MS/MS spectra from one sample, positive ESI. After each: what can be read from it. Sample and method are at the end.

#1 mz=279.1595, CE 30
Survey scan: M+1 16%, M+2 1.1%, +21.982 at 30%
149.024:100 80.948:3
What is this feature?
[M+H]+ of C16H22O4; a weak lead is Dibutyl phthalate, CCCCOC(=O)c1ccccc1C(=O)OCCCC or something close to it. Class: Benzene and substituted derivatives. Retention 107 s.
Possible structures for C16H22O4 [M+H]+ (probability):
Dibutyl phthalate, CCCCOC(=O)c1ccccc1C(=O)OCCCC, p=42%
Diisobutyl phthalate, CC(C)COC(=O)c1ccccc1C(=O)OCC(C)C, p=5%
Octyl hydrogen phthalate, CCCCCCCCOC(=O)c1ccccc1C(=O)O, p=4%
something else, p=49%
Annotated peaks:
m/z 149.024 C8H5O3+

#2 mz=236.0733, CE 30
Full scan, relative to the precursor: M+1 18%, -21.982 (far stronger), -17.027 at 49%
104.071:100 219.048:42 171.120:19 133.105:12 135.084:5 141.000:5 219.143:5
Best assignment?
Precursor loses NH3 to 219.048. Small ions: 104.071 C4H10NO2+. Retention 107 s.

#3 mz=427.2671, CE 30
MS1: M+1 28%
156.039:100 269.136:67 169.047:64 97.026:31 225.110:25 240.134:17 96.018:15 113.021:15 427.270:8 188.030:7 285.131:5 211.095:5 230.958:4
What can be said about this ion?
Ion C21H40NaO7+, likely [M+Na]+ of C21H40O7; structure open. Retention 108 s.
Annotated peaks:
m/z 97.026 C3H6NaO2+
m/z 113.021 C3H6NaO3+
m/z 169.047 C6H10NaO4+
m/z 211.095 C9H16NaO4+
m/z 225.110 C10H18NaO4+
m/z 269.136 C12H22NaO5+
m/z 285.131 C12H22NaO6+
m/z 427.270 precursor

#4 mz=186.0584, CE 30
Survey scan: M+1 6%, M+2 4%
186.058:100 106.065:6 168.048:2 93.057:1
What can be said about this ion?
Best ion formula, uncertain: C8H12NO2S+. This spectrum alone may not be enough to confirm it. Retention 109 s.
Annotated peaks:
m/z 93.057 C6H7N+•
m/z 106.065 C7H8N+ loss of CH4O2S
m/z 168.048 C8H10NOS+ loss of H2O
m/z 186.058 precursor

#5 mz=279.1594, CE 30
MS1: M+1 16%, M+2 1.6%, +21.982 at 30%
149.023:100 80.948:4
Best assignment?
[M+H]+ of C16H22O4; a weak lead is Dibutyl phthalate, CCCCOC(=O)c1ccccc1C(=O)OCCCC or something close to it. Class: Benzene and substituted derivatives. Retention 109 s.
Possible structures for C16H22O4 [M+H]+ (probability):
Dibutyl phthalate, CCCCOC(=O)c1ccccc1C(=O)OCCCC, p=47%
Diisobutyl phthalate, CC(C)COC(=O)c1ccccc1C(=O)OCC(C)C, p=4%
Octyl hydrogen phthalate, CCCCCCCCOC(=O)c1ccccc1C(=O)O, p=4%
something else, p=45%
Annotated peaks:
m/z 149.023 C8H5O3+

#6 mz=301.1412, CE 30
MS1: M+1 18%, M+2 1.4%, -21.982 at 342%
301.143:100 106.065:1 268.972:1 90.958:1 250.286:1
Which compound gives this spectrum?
The ion is C16H22NaO4+. A better scan would help confirm this. Retention 111 s.

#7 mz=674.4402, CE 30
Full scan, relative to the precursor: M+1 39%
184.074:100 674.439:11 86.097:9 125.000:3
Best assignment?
Best ion formula, uncertain: C35H65NO9P+. Class: Glycerophospholipids. Retention 111 s.
Annotated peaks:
m/z 86.097 C5H12N+
m/z 184.074 C5H15NO4P+
m/z 674.439 precursor

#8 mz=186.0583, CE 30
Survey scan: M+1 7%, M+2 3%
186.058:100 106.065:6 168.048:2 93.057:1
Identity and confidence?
Best ion formula, uncertain: C8H12NO2S+. This spectrum alone may not be enough to confirm it. Retention 111 s.
Annotated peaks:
m/z 93.057 C6H7N+•
m/z 106.065 C7H8N+ loss of CH4O2S
m/z 168.048 C8H10NOS+ loss of H2O
m/z 186.058 precursor

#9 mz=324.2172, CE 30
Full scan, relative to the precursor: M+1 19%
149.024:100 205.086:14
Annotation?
[M+NH4]+ of C18H26O4; a weak lead is 2-O-(3-methylbutyl) 1-O-pentyl benzene-1,2-dicarboxylate, CCCCCOC(=O)c1ccccc1C(=O)OCCC(C)C or something close to it. Class: Benzene and substituted derivatives. Retention 112 s.
Annotated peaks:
m/z 149.024 C8H5O3+

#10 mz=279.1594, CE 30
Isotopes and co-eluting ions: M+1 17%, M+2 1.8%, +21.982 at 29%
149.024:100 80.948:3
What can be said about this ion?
[M+H]+ of C16H22O4; a weak lead is Dibutyl phthalate, CCCCOC(=O)c1ccccc1C(=O)OCCCC or something close to it. Class: Benzene and substituted derivatives. Retention 112 s.
Possible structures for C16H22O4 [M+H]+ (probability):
Dibutyl phthalate, CCCCOC(=O)c1ccccc1C(=O)OCCCC, p=41%
Diisobutyl phthalate, CC(C)COC(=O)c1ccccc1C(=O)OCC(C)C, p=5%
Octyl hydrogen phthalate, CCCCCCCCOC(=O)c1ccccc1C(=O)O, p=4%
something else, p=50%
Annotated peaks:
m/z 149.024 C8H5O3+

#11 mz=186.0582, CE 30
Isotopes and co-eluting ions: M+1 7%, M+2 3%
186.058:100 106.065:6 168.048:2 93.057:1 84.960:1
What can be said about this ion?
Best ion formula, uncertain: C8H12NO2S+. This spectrum alone may not be enough to confirm it. Retention 113 s.
Annotated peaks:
m/z 93.057 C6H7N+•
m/z 106.065 C7H8N+ loss of CH4O2S
m/z 168.048 C8H10NOS+ loss of H2O
m/z 186.058 precursor

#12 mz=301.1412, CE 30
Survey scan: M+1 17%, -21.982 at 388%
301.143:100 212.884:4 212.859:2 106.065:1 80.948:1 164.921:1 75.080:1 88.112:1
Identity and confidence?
The ion is C16H22NaO4+. A better scan would help confirm this. Retention 113 s.

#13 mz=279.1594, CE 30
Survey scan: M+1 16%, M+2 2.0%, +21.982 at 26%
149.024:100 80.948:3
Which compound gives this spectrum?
[M+H]+ of C16H22O4; a weak lead is Dibutyl phthalate, CCCCOC(=O)c1ccccc1C(=O)OCCCC or something close to it. Class: Benzene and substituted derivatives. Retention 115 s.
Possible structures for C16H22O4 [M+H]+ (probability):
Dibutyl phthalate, CCCCOC(=O)c1ccccc1C(=O)OCCCC, p=47%
Diisobutyl phthalate, CC(C)COC(=O)c1ccccc1C(=O)OCC(C)C, p=6%
Octyl hydrogen phthalate, CCCCCCCCOC(=O)c1ccccc1C(=O)O, p=4%
Butyl isobutyl phthalate, CCCCOC(=O)c1ccccc1C(=O)OCC(C)C, p=3%
something else, p=40%
Annotated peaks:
m/z 149.024 C8H5O3+

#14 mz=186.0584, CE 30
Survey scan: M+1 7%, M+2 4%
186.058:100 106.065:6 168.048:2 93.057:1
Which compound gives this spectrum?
Best ion formula, uncertain: C8H12NO2S+. This spectrum alone may not be enough to confirm it. Retention 116 s.
Annotated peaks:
m/z 93.057 C6H7N+•
m/z 106.065 C7H8N+ loss of CH4O2S
m/z 168.048 C8H10NOS+ loss of H2O
m/z 186.058 precursor

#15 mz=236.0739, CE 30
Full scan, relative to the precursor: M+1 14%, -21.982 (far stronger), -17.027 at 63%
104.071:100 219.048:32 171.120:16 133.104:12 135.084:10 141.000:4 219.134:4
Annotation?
Best ion formula, uncertain: C12H14NO2S+. Another ion of the same compound would help confirm this. Retention 116 s.
Annotated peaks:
m/z 141.000 C6H5O2S+ loss of C6H9N
m/z 219.048 C12H11O2S+ loss of NH3

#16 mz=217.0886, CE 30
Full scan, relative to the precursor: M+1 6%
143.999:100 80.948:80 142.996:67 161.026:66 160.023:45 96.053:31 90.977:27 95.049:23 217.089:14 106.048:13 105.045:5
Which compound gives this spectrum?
Precursor loses C4H8 to 161.026. Small ions: 95.049 C6H7O+. Retention 116 s.

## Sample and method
Organism: Arabidopsis thaliana
Mass spectrometer: Thermo Q Exactive HF hybrid Orbitrap
Sample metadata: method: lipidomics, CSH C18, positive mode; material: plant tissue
Study: Arabidopsis Nit1 knockout metabolomics
Repository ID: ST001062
